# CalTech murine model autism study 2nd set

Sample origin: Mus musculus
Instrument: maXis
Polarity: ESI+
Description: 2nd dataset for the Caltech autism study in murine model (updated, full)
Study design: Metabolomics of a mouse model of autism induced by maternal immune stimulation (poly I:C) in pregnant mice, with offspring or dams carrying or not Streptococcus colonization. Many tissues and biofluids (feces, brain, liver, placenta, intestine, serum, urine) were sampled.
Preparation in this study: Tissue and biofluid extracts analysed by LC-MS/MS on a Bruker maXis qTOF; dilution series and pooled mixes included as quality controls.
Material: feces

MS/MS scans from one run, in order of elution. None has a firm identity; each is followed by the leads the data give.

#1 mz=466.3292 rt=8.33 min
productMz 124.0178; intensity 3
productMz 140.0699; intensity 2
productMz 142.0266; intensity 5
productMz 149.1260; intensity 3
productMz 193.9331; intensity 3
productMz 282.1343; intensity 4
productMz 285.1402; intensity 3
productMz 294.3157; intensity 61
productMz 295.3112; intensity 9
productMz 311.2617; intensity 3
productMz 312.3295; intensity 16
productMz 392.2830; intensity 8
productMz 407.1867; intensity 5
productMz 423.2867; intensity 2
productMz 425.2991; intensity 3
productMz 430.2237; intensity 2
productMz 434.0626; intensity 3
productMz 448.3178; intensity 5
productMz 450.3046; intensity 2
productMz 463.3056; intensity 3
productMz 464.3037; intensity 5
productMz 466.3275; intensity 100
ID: Likely the lipid LPE O-18:1 (C23H48NO6P, [M+H]+). Estimated probability 0.75.

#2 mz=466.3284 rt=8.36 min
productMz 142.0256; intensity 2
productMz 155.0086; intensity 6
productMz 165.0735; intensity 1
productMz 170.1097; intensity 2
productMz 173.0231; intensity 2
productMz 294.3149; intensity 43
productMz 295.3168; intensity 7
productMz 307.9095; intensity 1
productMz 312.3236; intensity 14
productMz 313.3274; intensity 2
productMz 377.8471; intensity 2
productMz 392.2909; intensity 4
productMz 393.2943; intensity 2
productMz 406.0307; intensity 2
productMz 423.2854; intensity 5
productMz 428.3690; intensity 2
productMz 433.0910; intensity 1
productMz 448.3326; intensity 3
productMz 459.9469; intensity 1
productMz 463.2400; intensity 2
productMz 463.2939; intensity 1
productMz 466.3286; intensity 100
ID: Ion formula C23H49NO6P+; adduct and structure open. This scan alone may not settle the call. Estimated probability 0.96.

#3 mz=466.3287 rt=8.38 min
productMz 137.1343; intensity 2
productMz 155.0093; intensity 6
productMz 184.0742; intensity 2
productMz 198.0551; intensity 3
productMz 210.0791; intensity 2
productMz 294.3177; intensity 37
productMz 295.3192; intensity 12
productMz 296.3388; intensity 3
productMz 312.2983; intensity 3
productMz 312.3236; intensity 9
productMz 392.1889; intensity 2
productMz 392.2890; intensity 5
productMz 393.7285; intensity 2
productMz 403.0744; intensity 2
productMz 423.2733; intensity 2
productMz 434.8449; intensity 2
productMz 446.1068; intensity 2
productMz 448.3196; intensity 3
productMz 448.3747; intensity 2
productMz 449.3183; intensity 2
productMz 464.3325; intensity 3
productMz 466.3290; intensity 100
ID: Tentative composition C23H49NO6P+. This scan alone may not settle the call. Estimated probability 0.81.

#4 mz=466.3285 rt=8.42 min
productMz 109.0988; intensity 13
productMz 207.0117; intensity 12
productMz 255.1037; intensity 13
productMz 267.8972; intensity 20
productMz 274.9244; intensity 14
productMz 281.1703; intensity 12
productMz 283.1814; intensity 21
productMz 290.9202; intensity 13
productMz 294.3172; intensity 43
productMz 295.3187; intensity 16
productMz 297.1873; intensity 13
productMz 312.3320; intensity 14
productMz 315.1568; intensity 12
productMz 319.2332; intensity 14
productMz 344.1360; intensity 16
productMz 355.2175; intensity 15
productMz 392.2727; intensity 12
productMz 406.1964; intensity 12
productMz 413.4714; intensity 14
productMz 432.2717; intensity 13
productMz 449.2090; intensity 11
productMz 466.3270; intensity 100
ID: Ion formula C23H49NO6P+; adduct and structure open. This scan alone may not settle the call.

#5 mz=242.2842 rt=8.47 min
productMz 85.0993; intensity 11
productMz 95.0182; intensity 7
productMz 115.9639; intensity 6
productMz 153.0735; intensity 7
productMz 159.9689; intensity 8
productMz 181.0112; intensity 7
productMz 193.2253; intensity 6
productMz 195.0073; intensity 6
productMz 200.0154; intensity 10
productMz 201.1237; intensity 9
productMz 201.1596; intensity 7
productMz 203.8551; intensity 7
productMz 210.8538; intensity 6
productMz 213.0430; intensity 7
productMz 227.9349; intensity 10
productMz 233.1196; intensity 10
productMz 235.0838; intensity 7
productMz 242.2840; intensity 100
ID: Tentative composition C16H36N+.

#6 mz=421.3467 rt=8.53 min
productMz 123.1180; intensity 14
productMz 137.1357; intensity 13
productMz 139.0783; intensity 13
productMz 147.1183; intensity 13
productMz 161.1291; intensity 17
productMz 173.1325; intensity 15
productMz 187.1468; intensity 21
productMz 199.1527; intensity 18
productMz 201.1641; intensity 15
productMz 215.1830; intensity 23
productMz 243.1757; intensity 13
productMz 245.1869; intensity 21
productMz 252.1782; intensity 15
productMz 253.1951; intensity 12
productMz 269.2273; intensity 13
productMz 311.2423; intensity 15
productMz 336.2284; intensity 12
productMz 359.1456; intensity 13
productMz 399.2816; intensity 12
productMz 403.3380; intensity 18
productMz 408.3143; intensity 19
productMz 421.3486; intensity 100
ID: Tentative composition C30H45O+.

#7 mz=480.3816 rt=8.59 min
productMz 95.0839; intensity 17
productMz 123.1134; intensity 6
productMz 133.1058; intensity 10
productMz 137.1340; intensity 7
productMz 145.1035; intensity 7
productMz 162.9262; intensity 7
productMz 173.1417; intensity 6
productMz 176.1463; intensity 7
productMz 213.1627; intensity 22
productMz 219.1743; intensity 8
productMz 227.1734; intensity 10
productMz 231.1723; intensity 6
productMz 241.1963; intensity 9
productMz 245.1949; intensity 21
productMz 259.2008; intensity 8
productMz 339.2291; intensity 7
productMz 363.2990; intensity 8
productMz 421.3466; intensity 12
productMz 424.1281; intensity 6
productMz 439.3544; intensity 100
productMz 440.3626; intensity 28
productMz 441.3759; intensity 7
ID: Tentative composition C32H50NO2+. Another ion of the same compound would help confirm this. Estimated probability 0.54.

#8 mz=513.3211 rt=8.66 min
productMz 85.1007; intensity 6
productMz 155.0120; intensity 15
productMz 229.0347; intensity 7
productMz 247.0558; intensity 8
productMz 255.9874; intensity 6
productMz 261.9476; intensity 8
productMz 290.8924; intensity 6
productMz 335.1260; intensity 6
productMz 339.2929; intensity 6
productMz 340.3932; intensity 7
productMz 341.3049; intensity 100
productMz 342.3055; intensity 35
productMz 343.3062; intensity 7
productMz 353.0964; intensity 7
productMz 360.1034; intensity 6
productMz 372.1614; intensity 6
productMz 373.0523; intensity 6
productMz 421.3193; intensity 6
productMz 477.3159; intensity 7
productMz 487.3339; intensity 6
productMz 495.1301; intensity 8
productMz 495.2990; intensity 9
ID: Tentatively the lipid LPG 18:0 (C24H49O9P, [M+H]+). Estimated probability 0.52.

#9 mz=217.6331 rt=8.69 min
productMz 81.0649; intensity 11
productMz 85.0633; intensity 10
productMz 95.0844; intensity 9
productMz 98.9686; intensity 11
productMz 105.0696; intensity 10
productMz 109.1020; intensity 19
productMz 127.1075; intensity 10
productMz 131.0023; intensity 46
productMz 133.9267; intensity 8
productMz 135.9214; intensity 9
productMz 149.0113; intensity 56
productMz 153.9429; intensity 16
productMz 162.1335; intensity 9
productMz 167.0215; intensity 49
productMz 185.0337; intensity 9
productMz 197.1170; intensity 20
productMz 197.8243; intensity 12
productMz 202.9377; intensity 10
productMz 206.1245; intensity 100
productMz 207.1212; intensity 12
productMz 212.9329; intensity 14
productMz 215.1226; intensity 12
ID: Not annotated.

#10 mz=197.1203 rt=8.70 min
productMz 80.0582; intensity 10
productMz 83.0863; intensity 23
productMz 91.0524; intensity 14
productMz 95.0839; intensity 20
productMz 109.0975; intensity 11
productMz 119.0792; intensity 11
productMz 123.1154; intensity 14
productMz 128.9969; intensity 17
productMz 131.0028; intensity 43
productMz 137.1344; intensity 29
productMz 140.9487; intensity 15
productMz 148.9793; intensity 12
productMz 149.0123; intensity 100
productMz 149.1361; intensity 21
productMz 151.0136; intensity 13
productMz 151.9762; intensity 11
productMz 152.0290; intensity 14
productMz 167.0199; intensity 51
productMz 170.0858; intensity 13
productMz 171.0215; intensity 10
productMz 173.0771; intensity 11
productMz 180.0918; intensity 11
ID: No confident match or formula.

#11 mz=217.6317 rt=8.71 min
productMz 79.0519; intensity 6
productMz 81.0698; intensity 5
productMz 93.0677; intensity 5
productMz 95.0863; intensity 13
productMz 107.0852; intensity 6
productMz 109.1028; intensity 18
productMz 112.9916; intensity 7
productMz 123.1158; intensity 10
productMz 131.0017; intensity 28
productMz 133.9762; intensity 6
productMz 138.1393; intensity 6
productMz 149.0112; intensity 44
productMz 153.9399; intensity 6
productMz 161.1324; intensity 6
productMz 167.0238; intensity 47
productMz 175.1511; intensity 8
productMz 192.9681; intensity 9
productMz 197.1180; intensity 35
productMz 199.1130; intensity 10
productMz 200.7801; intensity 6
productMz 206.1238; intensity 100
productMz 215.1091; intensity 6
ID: Unassigned.

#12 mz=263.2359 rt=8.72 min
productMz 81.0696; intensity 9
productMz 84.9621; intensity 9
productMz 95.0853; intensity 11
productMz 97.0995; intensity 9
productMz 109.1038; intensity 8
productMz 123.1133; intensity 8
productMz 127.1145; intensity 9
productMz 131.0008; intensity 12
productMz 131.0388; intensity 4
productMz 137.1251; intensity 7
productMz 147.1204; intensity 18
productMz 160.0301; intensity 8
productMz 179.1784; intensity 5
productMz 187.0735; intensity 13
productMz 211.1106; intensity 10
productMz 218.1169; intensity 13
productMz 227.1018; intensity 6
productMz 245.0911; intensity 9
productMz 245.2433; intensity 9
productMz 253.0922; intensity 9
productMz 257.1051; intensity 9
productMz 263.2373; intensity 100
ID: Ion formula C18H31O+; adduct and structure open. This scan alone may not settle the call.

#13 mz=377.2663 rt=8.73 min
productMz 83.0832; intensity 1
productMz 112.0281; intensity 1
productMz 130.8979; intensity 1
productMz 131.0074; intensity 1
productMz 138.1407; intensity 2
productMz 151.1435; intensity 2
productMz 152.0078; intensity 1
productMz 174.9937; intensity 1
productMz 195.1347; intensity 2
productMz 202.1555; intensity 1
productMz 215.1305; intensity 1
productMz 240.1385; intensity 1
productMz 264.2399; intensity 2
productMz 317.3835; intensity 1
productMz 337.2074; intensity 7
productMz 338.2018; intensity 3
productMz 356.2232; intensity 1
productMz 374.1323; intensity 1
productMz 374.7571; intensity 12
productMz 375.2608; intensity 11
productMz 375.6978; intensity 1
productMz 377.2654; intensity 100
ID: Tentative composition C21H38NaO4+. This scan alone may not settle the call.

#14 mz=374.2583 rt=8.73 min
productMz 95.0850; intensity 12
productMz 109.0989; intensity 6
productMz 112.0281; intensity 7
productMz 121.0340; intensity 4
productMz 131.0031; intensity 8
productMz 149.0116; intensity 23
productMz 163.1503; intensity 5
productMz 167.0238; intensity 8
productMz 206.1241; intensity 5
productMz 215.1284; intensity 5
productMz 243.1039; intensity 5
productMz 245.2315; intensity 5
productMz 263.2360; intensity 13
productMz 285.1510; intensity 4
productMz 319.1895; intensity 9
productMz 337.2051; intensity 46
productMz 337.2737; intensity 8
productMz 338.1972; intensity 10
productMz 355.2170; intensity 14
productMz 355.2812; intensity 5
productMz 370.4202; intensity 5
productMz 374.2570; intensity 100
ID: Unassigned.

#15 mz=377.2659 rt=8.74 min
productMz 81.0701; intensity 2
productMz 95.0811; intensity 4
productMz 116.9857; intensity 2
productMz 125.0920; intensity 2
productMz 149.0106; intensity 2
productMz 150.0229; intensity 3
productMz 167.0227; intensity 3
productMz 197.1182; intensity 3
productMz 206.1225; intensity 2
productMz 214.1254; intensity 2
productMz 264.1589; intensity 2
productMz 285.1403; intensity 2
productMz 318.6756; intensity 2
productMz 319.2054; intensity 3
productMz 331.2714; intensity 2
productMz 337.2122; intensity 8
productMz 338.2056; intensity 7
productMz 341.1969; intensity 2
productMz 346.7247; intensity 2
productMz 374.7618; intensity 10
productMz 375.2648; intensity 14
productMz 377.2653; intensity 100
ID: Tentative composition C21H38NaO4+. This scan alone may not settle the call.

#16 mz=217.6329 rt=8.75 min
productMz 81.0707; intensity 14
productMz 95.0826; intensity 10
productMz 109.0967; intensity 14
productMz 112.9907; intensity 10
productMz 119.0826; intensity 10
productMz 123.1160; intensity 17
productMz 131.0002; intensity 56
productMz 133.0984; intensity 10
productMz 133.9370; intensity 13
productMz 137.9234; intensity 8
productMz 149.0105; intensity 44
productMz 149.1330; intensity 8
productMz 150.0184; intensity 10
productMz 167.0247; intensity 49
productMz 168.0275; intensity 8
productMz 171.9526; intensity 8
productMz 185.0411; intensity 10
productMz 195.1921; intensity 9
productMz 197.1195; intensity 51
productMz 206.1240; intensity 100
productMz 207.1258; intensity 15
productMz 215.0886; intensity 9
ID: No annotation.

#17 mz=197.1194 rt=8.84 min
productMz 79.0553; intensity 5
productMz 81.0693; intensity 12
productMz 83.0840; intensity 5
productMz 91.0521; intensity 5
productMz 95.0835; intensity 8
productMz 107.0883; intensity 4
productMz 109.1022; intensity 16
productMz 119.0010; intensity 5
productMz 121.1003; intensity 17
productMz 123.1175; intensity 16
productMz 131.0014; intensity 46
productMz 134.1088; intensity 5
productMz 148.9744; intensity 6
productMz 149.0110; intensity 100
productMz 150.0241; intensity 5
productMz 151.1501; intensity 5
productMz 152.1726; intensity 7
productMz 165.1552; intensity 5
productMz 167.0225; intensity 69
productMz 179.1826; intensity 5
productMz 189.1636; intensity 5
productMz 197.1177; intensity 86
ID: By mass alone: 123.1175 C9H15+, 109.1022 C8H13+.

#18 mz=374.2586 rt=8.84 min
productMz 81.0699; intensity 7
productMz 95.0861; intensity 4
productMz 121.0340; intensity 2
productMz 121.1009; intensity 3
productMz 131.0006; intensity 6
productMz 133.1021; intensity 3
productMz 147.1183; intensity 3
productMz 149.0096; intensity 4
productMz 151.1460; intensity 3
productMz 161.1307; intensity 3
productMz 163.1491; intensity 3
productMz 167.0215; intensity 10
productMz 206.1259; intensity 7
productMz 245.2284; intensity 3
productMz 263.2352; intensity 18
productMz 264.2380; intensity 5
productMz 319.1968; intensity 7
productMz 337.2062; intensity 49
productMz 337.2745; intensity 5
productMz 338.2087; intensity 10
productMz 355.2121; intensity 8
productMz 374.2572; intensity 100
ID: By mass alone: 163.1491 C12H19+, 147.1183 C11H15+, 133.1021 C10H13+, 95.0861 C7H11+, 81.0699 C6H9+.

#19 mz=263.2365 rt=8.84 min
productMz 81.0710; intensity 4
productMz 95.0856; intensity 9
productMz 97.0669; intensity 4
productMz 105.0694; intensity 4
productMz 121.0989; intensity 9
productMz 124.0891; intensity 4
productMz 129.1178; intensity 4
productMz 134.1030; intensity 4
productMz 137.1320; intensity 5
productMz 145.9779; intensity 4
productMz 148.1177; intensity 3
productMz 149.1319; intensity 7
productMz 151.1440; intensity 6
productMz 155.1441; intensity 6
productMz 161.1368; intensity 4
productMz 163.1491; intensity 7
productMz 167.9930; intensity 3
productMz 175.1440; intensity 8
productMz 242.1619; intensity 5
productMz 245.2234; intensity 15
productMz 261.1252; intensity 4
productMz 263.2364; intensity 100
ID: Ion formula C18H31O+; adduct and structure open. Possibly formed in the source.

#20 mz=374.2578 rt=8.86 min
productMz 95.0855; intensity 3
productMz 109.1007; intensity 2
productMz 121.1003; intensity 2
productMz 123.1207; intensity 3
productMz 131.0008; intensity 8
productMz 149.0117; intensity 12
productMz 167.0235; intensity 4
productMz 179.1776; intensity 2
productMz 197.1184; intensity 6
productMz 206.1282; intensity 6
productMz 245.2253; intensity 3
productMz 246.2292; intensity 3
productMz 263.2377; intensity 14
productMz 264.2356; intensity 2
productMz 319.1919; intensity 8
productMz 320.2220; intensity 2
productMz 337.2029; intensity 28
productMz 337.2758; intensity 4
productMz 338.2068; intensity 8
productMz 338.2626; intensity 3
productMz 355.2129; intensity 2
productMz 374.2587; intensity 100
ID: By mass alone: 95.0855 C7H11+.

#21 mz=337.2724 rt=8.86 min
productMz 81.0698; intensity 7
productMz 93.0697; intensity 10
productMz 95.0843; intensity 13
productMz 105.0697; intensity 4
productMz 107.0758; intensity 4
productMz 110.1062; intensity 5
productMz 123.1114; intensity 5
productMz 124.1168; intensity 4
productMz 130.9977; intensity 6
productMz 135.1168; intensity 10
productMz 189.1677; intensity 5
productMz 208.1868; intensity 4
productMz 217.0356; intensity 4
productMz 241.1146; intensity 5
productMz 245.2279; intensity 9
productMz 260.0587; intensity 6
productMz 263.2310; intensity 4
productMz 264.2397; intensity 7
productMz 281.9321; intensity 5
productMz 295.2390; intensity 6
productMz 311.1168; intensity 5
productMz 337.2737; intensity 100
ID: Tentative composition C21H37O3+. This scan alone may not settle the call.

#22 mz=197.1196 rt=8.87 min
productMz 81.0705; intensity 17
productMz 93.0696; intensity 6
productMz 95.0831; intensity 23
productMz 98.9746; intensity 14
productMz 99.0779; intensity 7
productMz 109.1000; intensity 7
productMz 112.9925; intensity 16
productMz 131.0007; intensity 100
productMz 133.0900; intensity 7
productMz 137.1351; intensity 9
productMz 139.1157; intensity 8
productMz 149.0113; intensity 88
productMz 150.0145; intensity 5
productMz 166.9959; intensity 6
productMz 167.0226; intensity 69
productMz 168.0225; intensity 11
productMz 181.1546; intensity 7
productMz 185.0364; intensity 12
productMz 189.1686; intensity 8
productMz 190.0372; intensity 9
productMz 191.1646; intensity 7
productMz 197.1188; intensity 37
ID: By mass alone: 81.0705 C6H9+.
